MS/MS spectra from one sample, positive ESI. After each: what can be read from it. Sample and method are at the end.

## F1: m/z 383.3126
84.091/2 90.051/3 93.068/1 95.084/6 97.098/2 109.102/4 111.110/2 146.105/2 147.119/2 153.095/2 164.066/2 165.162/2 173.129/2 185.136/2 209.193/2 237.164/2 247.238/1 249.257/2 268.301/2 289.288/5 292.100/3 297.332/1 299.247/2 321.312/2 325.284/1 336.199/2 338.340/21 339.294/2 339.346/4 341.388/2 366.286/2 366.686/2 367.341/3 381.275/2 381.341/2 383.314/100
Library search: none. No formula scored well. By mass alone: 165.162 C12H21+. It comes off at 7.7 min.

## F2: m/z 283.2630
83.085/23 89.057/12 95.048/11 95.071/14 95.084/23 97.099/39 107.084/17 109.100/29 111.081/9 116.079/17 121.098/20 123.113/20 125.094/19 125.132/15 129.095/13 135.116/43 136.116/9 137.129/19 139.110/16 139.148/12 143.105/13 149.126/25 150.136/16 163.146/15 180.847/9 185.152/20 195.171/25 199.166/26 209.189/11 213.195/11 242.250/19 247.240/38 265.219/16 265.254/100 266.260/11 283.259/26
The ion is C18H35O2+. It comes off at 7.7 min.

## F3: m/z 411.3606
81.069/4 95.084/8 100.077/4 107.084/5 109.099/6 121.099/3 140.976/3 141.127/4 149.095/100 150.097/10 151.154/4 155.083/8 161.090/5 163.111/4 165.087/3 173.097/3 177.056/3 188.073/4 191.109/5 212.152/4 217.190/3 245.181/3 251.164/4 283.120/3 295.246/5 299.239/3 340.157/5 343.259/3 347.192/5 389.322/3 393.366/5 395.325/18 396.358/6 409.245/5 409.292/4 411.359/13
Best ion formula, uncertain: C29H47O+. Another ion of the same compound would help confirm this. Confidence 0.88. It comes off at 7.7 min.
Peak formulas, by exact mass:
  411.359 precursor
  149.095 C10H13O+
  107.084 C8H11+
  95.084 C7H11+
  81.069 C6H9+

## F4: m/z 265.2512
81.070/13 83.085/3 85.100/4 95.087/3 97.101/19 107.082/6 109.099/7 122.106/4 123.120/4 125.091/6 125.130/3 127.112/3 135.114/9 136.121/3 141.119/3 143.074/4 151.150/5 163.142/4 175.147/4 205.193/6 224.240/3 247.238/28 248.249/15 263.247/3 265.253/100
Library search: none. No formula scored well. By mass alone: 97.101 C7H13+, 85.100 C6H13+, 83.085 C6H11+. It comes off at 7.7 min.

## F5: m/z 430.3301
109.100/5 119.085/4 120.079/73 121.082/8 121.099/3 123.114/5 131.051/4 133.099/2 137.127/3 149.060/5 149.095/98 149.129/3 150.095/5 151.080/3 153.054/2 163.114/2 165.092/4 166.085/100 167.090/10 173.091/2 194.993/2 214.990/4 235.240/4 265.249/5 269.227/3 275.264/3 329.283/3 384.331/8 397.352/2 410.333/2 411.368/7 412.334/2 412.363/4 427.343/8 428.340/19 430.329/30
The ion is C27H44NO3+. A better scan would help confirm this. Confidence 0.97. It comes off at 7.7 min.
Peak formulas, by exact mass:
  430.329 precursor
  166.085 C9H12NO2+
  149.095 C10H13O+
  120.079 C8H10N+
  109.100 C8H13+

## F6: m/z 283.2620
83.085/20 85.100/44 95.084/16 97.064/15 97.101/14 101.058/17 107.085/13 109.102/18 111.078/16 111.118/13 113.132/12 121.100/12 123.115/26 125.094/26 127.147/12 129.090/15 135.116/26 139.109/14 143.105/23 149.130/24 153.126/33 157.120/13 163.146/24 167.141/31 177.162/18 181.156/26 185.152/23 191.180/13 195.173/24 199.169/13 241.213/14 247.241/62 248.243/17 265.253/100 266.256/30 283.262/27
The ion is C18H35O2+. A better scan would help confirm this. Confidence 0.98. It comes off at 7.7 min.
Peak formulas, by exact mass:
  283.262 precursor
  247.241 C18H31+ (2 H2O lost)
  241.213 C15H29O2+ (C3H6 lost)
  195.173 C13H23O+ (C5H12O lost)
  185.152 C11H21O2+ (C7H14 lost)
  153.126 C10H17O+
  143.105 C8H15O2+
  135.116 C10H15+
  129.090 C7H13O2+
  127.147 C9H19+
  125.094 C8H13O+
  123.115 C9H15+
  121.100 C9H13+
  113.132 C8H17+
  107.085 C8H11+
  97.101 C7H13+
  97.064 C6H9O+
  95.084 C7H11+
  85.100 C6H13+
  83.085 C6H11+

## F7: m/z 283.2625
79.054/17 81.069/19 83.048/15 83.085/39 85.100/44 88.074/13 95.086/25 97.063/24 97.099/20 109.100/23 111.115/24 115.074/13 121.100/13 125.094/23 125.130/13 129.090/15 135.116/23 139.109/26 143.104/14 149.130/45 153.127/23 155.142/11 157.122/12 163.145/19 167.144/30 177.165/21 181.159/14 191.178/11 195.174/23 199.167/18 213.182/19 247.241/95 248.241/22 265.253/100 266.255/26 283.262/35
The ion is C18H35O2+. A better scan would help confirm this. It comes off at 7.7 min.

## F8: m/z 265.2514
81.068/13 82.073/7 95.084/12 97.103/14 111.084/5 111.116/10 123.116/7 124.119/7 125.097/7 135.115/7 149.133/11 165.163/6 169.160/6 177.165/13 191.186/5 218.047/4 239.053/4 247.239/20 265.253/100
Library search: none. No formula scored well. Mass differences fit H2O to 247.239. By mass alone: 165.163 C12H21+, 135.115 C10H15+, 123.116 C9H15+, 111.116 C8H15+, 95.084 C7H11+. It comes off at 7.7 min.

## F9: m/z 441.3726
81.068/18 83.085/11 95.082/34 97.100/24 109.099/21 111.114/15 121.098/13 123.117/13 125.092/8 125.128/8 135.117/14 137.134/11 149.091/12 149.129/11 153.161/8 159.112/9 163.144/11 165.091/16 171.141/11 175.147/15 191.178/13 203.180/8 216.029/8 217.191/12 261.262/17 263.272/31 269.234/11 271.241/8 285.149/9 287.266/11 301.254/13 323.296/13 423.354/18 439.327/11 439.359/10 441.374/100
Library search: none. No formula scored well. By mass alone: 159.112 C7H15N2O2+, 149.091 C5H13N2O3+, 97.100 C7H13+, 83.085 C6H11+. It comes off at 7.7 min.

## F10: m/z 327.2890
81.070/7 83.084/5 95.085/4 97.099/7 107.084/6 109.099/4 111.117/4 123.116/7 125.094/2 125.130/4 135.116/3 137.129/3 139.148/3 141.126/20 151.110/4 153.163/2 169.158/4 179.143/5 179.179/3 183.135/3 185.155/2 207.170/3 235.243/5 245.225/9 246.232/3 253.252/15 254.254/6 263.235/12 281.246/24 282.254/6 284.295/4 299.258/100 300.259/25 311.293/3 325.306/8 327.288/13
Best ion formula, uncertain: C20H39O3+. A better scan would help confirm this. It comes off at 7.7 min.

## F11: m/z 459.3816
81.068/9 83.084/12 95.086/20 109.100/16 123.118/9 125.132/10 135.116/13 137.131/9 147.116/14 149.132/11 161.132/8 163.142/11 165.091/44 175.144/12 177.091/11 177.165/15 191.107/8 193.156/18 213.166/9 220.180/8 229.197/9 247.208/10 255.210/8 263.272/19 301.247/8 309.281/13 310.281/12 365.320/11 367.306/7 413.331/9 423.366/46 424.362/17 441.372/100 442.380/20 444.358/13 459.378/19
The ion is C30H51O3+. It comes off at 7.7 min.

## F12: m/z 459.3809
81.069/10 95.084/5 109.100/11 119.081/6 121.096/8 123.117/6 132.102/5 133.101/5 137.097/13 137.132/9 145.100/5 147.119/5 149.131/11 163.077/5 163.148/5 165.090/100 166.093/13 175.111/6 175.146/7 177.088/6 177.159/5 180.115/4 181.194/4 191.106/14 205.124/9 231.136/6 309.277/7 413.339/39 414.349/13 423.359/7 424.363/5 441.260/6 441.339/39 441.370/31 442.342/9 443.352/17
C30H51O3+; most likely C30H50O3 as [M+H]+. No structure assigned. Confidence 0.76. It comes off at 7.8 min.
Structure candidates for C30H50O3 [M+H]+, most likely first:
  CC(=O)C(C)CCCC(C)CCCC(C)CCCC1(C)CCc2c(C)c(O)c(C)c(C)c2O1: 0.21
  other: 0.79
Peak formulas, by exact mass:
  441.370 C30H49O2+ (H2O lost)
  423.359 C30H47O+ (2 H2O lost)
  413.339 C28H45O2+ (C2H6O lost)
  309.277 C20H37O2+
  231.136 C15H19O2+
  181.194 C13H25+
  175.146 C13H19+
  175.111 C12H15O+
  165.090 C10H13O2+
  149.131 C11H17+
  145.100 C11H13+
  137.132 C10H17+
  109.100 C8H13+
  95.084 C7H11+
  81.069 C6H9+

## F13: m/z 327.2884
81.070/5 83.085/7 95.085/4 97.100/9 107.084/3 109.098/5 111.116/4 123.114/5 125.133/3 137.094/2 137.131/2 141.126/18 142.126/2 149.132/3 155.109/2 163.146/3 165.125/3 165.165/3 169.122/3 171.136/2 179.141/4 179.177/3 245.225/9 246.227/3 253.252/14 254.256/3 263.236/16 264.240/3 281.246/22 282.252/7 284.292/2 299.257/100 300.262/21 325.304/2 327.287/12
C20H39O3+; most likely C20H38O3 as [M+H]+. No structure assigned. It comes off at 7.8 min.

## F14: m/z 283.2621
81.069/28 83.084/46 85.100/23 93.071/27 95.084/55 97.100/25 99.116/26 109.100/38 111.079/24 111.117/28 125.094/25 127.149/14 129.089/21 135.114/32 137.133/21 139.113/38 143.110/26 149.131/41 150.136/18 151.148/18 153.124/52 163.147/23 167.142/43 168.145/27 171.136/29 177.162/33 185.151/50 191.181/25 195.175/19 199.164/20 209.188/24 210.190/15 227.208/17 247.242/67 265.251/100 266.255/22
The ion is C18H35O2+. It comes off at 7.8 min.

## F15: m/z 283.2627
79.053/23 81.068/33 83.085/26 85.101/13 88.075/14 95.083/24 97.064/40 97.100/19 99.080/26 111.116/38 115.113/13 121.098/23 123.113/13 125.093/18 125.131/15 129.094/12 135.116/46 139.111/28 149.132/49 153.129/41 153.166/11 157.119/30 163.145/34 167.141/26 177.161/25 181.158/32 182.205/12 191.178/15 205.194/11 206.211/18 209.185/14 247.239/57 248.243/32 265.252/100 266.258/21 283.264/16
The ion is C18H35O2+. It comes off at 7.8 min.

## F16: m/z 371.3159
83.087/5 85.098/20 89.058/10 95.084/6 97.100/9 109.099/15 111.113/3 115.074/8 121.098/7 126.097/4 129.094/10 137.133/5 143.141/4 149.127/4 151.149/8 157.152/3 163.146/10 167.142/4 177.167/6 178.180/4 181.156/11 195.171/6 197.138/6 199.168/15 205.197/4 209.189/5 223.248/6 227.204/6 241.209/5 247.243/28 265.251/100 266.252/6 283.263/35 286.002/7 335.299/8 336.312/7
Best ion formula, uncertain: C22H43O4+. A better scan would help confirm this. Confidence 0.80. It comes off at 7.8 min.
Peak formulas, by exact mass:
  265.251 C18H33O+
  209.189 C14H25O+
  199.168 C12H23O2+
  167.142 C11H19O+
  115.074 C6H11O2+
  109.099 C8H13+
  97.100 C7H13+
  95.084 C7H11+

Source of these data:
Sample origin: Homo sapiens
MS platform: maXis impact HD
Study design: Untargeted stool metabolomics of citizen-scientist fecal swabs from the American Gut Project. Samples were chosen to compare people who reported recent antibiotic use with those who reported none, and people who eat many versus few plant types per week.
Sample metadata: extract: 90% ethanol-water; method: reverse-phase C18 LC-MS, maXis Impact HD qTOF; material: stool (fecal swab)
Data set: American Gut Phase 1 - Metabolomics
